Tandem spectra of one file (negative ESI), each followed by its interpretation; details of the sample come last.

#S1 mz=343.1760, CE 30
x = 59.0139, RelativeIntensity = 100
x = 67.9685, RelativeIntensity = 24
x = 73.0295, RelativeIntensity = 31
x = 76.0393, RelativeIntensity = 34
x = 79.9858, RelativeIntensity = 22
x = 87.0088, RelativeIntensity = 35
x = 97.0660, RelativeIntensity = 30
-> Ion formula probably C17H27O7-. (p = 0.77) The spectrum may be mixed. Retention 208 s.

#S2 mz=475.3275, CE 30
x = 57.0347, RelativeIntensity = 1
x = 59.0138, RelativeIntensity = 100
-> Ion formula probably C25H47O8-. A better scan would help confirm this. (p = 0.82). Retention 208 s.

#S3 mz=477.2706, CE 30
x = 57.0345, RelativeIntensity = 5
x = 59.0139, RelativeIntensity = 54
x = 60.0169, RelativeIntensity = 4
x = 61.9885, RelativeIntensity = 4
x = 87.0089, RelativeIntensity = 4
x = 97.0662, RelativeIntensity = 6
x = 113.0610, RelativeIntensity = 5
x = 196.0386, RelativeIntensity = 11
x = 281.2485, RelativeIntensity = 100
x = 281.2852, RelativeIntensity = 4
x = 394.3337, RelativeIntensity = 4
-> Ion formula probably C23H41O10-. This ion alone may not settle the call. (p = 0.69) The spectrum may be mixed. Retention 209 s.

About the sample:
Species: Caenorhabditis elegans
Instrument: Thermo Orbitrap ID-X Tribrid
Preparation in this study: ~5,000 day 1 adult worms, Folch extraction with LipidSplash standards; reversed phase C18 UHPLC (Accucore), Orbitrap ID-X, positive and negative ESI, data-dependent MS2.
Medium: NGM plates with OP50, 51 mM NaCl
Genotype: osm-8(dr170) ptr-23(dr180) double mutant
Material: whole worms (day 1 adults)
Method: negative mode lipidomics, C18
Time: day 1 adult
Data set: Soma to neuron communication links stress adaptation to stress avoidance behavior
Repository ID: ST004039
